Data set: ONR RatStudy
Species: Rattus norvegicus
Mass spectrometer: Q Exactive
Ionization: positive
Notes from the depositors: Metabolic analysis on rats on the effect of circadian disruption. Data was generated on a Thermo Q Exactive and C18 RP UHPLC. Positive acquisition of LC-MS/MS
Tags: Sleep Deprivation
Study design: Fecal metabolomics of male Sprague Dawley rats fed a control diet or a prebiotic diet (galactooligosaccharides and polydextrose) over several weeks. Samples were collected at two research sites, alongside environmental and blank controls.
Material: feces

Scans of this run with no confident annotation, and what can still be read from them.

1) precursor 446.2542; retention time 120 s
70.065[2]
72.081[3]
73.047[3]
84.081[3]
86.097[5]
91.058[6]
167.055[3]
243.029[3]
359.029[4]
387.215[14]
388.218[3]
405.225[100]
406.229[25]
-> Tentative formulas, best first: C25H36NO6+ (score 0.27, explains 64%).

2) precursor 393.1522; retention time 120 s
70.066[11] [C4H8N+]
72.081[14] [C4H10N+]
120.081[33] [C8H10N+]
148.097[12] [C6H14NO3+]
166.086[49] [C9H12NO2+]
182.129[35] [C9H16N3O+]
183.113[30] [C9H15N2O2+]
200.140[19]
210.124[13] [C10H16N3O2+]
216.088[87] [C10H10N5O+]
228.135[9] [C10H18N3O3+]
234.170[100]
235.174[12]
240.088[25]
300.109[66] [C14H14N5O3+ loss of C2H7NO3]
301.112[14]
375.203[11]
393.155[23] [C16H21N6O6+ (precursor)]
-> Tentative composition C16H21N6O6+. A better scan would help confirm this. Confidence 0.87.

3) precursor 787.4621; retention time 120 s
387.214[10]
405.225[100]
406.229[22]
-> Tentative composition C42H68NaO12+. Confidence 0.67.

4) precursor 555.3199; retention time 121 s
72.045[2]
72.081[3]
99.092[2]
100.076[100] [C5H10NO+]
101.079[5]
113.071[3]
155.118[14] [C8H15N2O+]
171.150[14] [C9H19N2O+]
225.091[5] [C15H13O2+]
421.212[6] [C25H29N2O4+]
537.308[17] [C30H41N4O5+ loss of H2O]
538.309[7]
555.319[33] [C30H43N4O6+ (precursor)]
-> Tentative composition C30H43N4O6+. A better scan would help confirm this. Confidence 0.67.

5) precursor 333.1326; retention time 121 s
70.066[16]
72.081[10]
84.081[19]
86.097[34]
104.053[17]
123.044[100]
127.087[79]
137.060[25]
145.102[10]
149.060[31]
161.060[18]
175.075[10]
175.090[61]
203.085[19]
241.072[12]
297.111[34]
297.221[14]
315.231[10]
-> Neutral losses: 2 H2O to 297.111. Small ions: 145.102 C11H13+, 86.097 C5H12N+, 84.081 C5H10N+, 72.081 C4H10N+, 70.066 C4H8N+. Commonly read as 86.097 (leucine or isoleucine immonium), 84.081 (lysine or pipecolate immonium), 70.066 (proline immonium), though other structures fit.

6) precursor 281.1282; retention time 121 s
57.070[9] [C4H9+]
70.066[14] [C4H8N+]
72.081[4] [C4H10N+]
81.070[8] [C6H9+]
84.081[34] [C5H10N+]
85.065[4]
86.096[14]
95.086[15] [C7H11+]
113.096[4]
120.081[15] [C8H10N+]
121.084[8]
123.092[100] [C7H11N2+]
124.095[5]
129.102[4]
130.086[23]
137.107[5]
149.023[5]
235.110[4]
-> Tentative composition C17H17N2O2+. Confidence 0.53.

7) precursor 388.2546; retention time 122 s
86.097[14]
87.044[4]
89.060[100] [C4H9O2+ from *CCOCCO]
90.063[4]
133.086[60] [C6H13O3+ from *CCOCCOCCO]
134.089[4]
173.129[8]
177.112[18] [C8H17O4+ from *CCOCCOCCOCCO]
189.124[5]
201.123[4]
221.139[3]
283.176[2]
327.201[2]
371.228[22] [C16H35O9+ loss of NH3]
372.232[4]
-> [M+NH4]+ of C16H34O9, probably Octaethylene glycol, OCCOCCOCCOCCOCCOCCOCCOCCO. Likely class: Organooxygen compounds. Confidence 0.89.
Possible structures for C16H34O9 [M+NH4]+ (probability): Octaethylene glycol, OCCOCCOCCOCCOCCOCCOCCOCCO 0.89; other 0.11

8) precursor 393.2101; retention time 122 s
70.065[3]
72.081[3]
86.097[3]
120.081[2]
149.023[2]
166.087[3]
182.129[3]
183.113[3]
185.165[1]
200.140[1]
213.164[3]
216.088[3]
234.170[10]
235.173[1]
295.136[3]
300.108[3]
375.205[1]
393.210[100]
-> Small ions: 120.081 C8H10N+, 86.097 C5H12N+, 72.081 C4H10N+, 70.065 C4H8N+. Commonly read as 120.081 (phenylalanine immonium), 86.097 (leucine or isoleucine immonium), 70.065 (proline immonium), though other structures fit.
